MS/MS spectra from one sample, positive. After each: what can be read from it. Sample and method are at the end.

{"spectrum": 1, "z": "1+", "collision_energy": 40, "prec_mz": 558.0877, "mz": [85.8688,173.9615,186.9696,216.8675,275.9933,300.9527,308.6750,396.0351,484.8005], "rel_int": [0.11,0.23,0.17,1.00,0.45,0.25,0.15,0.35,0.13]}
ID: Reads as inorganic or metal-containing ion. tR 2.3 min.

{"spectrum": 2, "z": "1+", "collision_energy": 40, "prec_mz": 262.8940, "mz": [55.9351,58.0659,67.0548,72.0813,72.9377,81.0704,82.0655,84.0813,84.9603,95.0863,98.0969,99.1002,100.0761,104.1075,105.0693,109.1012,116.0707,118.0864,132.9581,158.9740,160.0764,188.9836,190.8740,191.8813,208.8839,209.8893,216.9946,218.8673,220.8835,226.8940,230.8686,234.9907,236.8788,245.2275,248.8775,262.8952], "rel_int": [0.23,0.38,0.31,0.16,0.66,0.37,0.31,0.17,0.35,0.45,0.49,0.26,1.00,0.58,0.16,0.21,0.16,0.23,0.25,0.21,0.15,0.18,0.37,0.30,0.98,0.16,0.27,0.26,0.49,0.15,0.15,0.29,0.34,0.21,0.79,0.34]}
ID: Mass differences fit C2H2O to 220.8835. Small ions: 58.0659 C3H8N+. No confident formula. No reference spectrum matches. The spectrum may be mixed. tR 2.3 min.

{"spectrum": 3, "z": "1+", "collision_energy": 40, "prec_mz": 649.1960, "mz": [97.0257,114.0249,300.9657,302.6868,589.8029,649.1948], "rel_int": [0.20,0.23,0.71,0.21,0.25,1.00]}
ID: Ion formula probably C25H38NaO18+. This scan alone may not settle the call. tR 2.3 min.
Annotated peaks: 97.0257 = C3H6NaO2+; 300.9657 = C4H6NaO14+; 649.1948 = precursor

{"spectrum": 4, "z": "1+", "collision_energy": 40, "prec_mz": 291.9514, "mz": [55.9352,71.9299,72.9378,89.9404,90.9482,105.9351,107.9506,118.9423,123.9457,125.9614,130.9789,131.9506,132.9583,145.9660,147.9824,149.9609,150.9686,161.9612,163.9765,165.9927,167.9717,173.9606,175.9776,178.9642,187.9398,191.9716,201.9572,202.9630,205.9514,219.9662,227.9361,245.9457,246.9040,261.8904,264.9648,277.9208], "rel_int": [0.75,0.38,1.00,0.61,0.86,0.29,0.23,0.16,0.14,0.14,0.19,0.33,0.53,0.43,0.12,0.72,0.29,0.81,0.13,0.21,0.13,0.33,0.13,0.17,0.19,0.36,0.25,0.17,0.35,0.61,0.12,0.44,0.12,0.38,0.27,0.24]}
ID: Reads as inorganic or metal-containing ion. tR 2.3 min.

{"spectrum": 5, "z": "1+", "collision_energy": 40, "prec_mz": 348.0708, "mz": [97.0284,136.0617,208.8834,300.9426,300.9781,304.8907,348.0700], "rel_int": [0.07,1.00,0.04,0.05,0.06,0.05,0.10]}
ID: [M+H]+ of C10H14N5O7P; best candidate, uncertain: adenosine 5'-monophosphate, Nc1ncnc2c1ncn2C1OC(COP(=O)(O)O)C(O)C1O. This scan alone may not settle the call. tR 2.3 min.
Structure candidates for C10H14N5O7P [M+H]+, most likely first: adenosine 5'-monophosphate, Nc1ncnc2c1ncn2C1OC(COP(=O)(O)O)C(O)C1O (0.70); 2'-Adenylic acid, Nc1ncnc2c1ncn2C1OC(CO)C(O)C1OP(=O)(O)O (0.05); something else (0.25)
Annotated peaks: 97.0284 = C5H5O2+; 348.0700 = precursor

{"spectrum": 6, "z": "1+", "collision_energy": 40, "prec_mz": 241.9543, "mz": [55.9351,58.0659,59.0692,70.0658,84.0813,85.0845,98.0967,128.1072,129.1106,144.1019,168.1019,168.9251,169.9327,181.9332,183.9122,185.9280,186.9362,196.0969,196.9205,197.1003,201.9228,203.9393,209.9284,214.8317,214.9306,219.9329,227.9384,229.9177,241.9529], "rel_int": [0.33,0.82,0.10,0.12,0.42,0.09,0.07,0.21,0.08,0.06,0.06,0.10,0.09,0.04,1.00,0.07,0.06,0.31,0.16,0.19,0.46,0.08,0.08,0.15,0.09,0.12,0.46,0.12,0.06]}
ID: Reads as iron adduct ion (FeC4H10O6S+). The spectrum may be mixed. tR 2.3 min.

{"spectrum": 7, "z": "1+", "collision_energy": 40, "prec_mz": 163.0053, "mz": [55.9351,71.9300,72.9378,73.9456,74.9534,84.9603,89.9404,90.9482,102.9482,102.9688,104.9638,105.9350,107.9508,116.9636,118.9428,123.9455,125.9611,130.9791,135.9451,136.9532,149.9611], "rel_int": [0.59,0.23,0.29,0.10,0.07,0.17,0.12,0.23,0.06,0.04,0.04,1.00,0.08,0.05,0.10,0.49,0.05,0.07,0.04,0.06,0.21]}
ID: Reads as inorganic or metal-containing ion. The spectrum may be mixed. tR 2.4 min.

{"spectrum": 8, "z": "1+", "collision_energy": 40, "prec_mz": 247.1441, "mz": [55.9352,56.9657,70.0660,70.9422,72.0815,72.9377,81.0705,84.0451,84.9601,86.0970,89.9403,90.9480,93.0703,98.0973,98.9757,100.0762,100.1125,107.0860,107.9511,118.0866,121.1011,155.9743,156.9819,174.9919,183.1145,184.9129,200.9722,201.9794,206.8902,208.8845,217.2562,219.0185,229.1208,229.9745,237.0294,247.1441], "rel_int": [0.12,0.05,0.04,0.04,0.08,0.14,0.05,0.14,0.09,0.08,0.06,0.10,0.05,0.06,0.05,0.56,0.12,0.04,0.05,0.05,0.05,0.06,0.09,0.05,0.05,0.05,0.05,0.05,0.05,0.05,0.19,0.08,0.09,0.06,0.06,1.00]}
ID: Small ions: 121.1011 C9H13+, 107.0860 C8H11+, 100.1125 C6H14N+, 100.0762 C5H10NO+, 98.0973 C6H12N+, 93.0703 C7H9+, 86.0970 C5H12N+, 84.0451 C4H6NO+, 81.0705 C6H9+, 72.0815 C4H10N+, 70.0660 C4H8N+. Possible markers: 84.0451 (glutamate or glutamine fragment). No confident formula. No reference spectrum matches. The spectrum may be mixed. tR 2.4 min.

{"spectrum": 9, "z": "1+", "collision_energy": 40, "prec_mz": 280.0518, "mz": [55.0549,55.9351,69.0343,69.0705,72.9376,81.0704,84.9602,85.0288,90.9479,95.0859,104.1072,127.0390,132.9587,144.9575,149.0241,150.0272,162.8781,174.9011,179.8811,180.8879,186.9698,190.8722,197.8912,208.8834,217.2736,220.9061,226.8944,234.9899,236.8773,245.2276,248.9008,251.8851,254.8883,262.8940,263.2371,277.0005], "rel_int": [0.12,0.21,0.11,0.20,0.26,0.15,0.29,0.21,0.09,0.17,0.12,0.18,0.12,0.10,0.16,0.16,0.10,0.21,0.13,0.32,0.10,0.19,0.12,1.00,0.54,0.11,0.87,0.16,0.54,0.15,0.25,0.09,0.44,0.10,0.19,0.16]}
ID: Small ions: 69.0705 C5H9+, 69.0343 C4H5O+, 55.0549 C4H7+. No confident formula. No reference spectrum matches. The spectrum may be mixed. tR 2.4 min.

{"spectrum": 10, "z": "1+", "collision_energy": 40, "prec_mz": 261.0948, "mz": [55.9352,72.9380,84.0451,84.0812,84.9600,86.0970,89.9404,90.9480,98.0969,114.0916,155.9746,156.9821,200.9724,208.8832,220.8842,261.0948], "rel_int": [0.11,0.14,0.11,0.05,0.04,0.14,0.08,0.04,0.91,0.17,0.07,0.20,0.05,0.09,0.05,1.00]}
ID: Small ions: 114.0916 C6H12NO+, 98.0969 C6H12N+, 86.0970 C5H12N+, 84.0812 C5H10N+, 84.0451 C4H6NO+. No confident formula. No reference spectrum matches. The spectrum may be mixed. tR 2.4 min.

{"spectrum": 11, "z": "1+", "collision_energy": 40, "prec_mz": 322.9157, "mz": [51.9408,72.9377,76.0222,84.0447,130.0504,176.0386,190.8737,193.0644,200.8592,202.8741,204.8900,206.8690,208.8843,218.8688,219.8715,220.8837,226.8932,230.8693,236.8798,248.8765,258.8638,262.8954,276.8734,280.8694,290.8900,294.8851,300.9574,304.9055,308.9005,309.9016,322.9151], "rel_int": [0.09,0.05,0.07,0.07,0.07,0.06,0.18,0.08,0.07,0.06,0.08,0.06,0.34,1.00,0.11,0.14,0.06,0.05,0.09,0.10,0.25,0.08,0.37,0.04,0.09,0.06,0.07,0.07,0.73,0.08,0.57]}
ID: Reads as inorganic or metal-containing ion. tR 2.4 min.

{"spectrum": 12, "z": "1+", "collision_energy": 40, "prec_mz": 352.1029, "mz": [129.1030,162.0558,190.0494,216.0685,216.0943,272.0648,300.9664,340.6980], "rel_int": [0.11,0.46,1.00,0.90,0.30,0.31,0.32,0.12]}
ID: Ion formula probably C16H18NO8+. Much of the strong signal is not assigned to this ion. tR 2.4 min.

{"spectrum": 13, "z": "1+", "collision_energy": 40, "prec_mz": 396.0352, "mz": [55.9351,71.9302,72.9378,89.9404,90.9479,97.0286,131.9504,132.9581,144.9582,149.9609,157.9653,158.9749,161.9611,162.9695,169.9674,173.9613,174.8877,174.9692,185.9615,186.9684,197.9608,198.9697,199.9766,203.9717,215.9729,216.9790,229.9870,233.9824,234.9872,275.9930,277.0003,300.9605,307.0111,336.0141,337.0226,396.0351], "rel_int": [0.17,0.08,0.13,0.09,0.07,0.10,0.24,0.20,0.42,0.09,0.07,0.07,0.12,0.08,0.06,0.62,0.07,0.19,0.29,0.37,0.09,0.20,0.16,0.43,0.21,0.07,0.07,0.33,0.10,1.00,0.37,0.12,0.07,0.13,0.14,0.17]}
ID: Reads as inorganic or metal-containing ion. tR 2.4 min.

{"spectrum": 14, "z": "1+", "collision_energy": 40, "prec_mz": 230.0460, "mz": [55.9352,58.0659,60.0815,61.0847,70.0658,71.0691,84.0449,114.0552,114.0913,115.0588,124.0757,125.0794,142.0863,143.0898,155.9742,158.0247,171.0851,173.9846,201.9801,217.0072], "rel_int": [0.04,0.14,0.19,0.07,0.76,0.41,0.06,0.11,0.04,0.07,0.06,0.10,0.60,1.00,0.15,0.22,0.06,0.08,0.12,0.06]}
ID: No confident formula. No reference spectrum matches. The spectrum may be mixed. tR 2.4 min.

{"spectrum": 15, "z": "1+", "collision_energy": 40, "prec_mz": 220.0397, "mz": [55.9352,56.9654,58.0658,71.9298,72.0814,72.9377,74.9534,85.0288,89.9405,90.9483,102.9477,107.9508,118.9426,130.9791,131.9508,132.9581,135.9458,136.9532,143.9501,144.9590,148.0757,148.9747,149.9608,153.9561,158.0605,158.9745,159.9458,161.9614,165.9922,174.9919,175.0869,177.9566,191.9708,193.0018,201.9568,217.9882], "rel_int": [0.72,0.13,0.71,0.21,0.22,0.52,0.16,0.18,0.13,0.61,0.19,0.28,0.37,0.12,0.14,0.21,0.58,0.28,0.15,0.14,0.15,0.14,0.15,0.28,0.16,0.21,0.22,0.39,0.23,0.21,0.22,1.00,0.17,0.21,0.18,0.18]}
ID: Reads as inorganic or metal-containing ion. The spectrum may be mixed. tR 2.4 min.

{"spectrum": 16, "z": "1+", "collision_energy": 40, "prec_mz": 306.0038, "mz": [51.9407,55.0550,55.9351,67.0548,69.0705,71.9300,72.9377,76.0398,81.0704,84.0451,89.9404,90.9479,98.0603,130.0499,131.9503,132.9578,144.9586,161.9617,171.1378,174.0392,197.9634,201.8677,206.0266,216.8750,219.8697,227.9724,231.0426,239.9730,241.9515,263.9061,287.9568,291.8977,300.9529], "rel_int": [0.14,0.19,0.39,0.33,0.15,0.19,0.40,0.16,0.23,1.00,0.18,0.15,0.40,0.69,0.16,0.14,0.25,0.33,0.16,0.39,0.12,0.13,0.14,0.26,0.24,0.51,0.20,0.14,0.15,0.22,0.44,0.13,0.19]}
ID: Reads as inorganic or metal-containing ion. This scan alone may not settle the call. The spectrum may be mixed. tR 2.4 min.

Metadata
Sample origin: Triticum aestivum
Instrument: Thermo Q Exactive HF-X Orbitrap
Material: grain
Extract: 80% methanol
Method: positive polarity, C18
Strain: Zhengmai 7698
Sample: sample source: wheat grains; cultivar: ZM7698
Study: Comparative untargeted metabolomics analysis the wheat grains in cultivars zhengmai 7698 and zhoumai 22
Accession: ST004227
